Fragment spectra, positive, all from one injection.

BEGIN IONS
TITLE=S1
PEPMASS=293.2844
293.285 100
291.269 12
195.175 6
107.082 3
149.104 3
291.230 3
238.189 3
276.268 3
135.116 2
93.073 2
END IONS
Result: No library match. Formula candidates: C20H37O+ (score 0.67, explains 46%). Assuming C20H37O+: fragments: 195.175 C13H23O+, 135.116 C10H15+. Retention 10.5 min.

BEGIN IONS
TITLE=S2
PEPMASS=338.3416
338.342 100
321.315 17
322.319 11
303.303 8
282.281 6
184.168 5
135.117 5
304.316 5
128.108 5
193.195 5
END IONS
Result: Probably FA 22:1 amide, C22H43NO, as [M+H]+. Retention 10.6 min.

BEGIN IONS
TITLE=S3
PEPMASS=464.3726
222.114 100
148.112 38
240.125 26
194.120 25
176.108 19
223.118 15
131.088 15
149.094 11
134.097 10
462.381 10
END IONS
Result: The ion is C28H50NO4+. Class: Fatty Acyls. A better scan would help confirm this. Estimated probability 0.91. Retention 10.5 min.
Assigned peaks: 134.097 C9H12N+; 148.112 C10H14N+; 176.108 C11H14NO+; 222.114 C12H16NO3+; 240.125 C12H18NO4+

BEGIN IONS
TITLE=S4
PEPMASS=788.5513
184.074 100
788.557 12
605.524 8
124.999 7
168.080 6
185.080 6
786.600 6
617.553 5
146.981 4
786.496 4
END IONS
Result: Ion formula probably C44H80NNaO7P+. Another ion of the same compound would help confirm this. Estimated probability 0.59. Retention 10.7 min.
Assigned peaks: 168.080 C12H10N+; 788.557 precursor

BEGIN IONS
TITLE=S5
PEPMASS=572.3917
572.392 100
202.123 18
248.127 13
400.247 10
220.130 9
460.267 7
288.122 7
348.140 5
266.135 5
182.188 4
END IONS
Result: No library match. Formula: undetermined. Retention 10.5 min.

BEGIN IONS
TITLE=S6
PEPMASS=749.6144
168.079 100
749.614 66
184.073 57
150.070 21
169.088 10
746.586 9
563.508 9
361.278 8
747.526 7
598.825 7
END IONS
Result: Tentatively the lipid PC O-33:1 (C41H82NO7P, [M+NH4]+). Estimated probability 0.57. Retention 10.7 min.
Assigned peaks: 168.079 C5H15NO3P+; 749.614 precursor

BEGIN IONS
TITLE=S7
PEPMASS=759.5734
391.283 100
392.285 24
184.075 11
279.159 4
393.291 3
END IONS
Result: Ion formula probably C44H80NaO8+. Estimated probability 0.78. Retention 10.5 min.

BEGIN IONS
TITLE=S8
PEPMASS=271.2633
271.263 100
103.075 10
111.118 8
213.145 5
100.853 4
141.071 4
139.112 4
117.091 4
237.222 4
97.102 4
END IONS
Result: [M+H]+ of C17H34O2; a weak lead is Methyl hexadecanoate, CCCCCCCCCCCCCCCC(=O)OC or something close to it. Class: Fatty Acyls. Estimated probability 0.67. Retention 10.7 min.
Assigned peaks: 97.102 C7H13+; 103.075 C5H11O2+; 111.118 C8H15+; 117.091 C6H13O2+; 139.112 C9H15O+; 237.222 C16H29O+; 271.263 precursor
Candidates for C17H34O2 [M+H]+, with the chance of each: Methyl hexadecanoate, CCCCCCCCCCCCCCCC(=O)OC 44%; Ethyl pentadecanoate, CCCCCCCCCCCCCCC(=O)OCC 5%; something else 51%

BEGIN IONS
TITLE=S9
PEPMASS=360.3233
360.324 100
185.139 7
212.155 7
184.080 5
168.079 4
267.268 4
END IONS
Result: The ion is C22H43NNaO+. Another ion of the same compound would help confirm this. Retention 10.6 min.

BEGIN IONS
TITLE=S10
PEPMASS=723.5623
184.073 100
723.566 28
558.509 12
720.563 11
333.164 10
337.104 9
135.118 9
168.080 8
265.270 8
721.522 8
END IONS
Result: Tentatively the lipid PC 30:0 (C38H76NO8P, [M+NH4]+). Estimated probability 0.57. Retention 10.6 min.
Assigned peaks: 135.118 C10H15+; 168.080 C5H15NO3P+; 558.509 C33H68NO5+; 723.566 precursor

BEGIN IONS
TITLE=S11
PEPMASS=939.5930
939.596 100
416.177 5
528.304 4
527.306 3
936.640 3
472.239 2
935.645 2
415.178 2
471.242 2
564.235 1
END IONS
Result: [M+Na]+ of C56H84O10; a weak lead is CC(C)(C)c1cc(CCC(=O)OCC(CO)(COC(=O)CCc2cc(C(C)(C)C)c(O)c(C(C)(C)C)c2)COC(=O)CCc2cc(C(C)(C)C)c(O)c(C(C)(C)C)c2)cc(C(C)(C)C)c1O or something close to it. Estimated probability 0.51. Retention 10.8 min.
Assigned peaks: 415.178 C23H27O7+; 471.242 C27H35O7+; 527.306 C31H43O7+; 939.596 precursor
Candidates for C56H84O10 [M+Na]+, with the chance of each: CC(C)(C)c1cc(CCC(=O)OCC(CO)(COC(=O)CCc2cc(C(C)(C)C)c(O)c(C(C)(C)C)c2)COC(=O)CCc2cc(C(C)(C)C)c(O)c(C(C)(C)C)c2)cc(C(C)(C)C)c1O 38%; COCC(COC(=O)CCc1cc(C(C)C)c(O)c(C(C)(C)C)c1)(COC(=O)CCc1cc(C(C)(C)C)c(O)c(C(C)(C)C)c1)COC(=O)CCc1cc(C(C)(C)C)c(O)c(C(C)(C)C)c1 5%; something else 57%

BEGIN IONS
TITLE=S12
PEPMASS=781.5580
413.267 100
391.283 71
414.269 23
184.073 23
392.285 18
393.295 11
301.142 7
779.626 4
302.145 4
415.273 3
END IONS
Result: The ion is C44H79NO8P+. What was isolated is the M+1 isotope of that ion. Estimated probability 0.96. Retention 10.5 min.

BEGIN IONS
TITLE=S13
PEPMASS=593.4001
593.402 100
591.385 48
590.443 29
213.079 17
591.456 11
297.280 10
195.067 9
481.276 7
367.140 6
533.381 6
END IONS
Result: Ion formula probably C32H58NaO8+. A better scan would help confirm this. Retention 10.8 min.

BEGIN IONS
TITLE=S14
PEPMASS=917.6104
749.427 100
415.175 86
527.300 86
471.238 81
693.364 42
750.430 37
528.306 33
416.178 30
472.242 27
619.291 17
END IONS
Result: Tentatively CC(C)(C)c1cc(CCC(=O)OCC(CO)(COC(=O)CCc2cc(C(C)(C)C)c(O)c(C(C)(C)C)c2)COC(=O)CCc2cc(C(C)(C)C)c(O)c(C(C)(C)C)c2)cc(C(C)(C)C)c1O (C56H84O10, [M+H]+). Estimated probability 0.66. Retention 10.8 min.
Assigned peaks: 415.175 C23H27O7+; 471.238 C27H35O7+; 527.300 C31H43O7+; 619.291 C36H43O9+; 693.364 C40H53O10+; 749.427 C44H61O10+
Candidates for C56H84O10 [M+H]+, with the chance of each: CC(C)(C)c1cc(CCC(=O)OCC(CO)(COC(=O)CCc2cc(C(C)(C)C)c(O)c(C(C)(C)C)c2)COC(=O)CCc2cc(C(C)(C)C)c(O)c(C(C)(C)C)c2)cc(C(C)(C)C)c1O 66%; something else 34%

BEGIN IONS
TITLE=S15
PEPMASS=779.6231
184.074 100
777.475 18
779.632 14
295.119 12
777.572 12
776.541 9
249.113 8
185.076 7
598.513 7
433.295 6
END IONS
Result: Ion formula probably C42H88N2O8P+. Estimated probability 0.57. Retention 10.7 min.
Assigned peaks: 249.113 C14H17O4+; 779.632 precursor

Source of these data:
Species: Tunicata
Instrument: Bruker Maxis qTOF
Preparation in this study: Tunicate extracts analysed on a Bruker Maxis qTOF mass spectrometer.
Run details: setting: South Africa marine collection; method: Bruker Maxis qTOF; material: tunicate extract
Study: South African Tunicate Collection
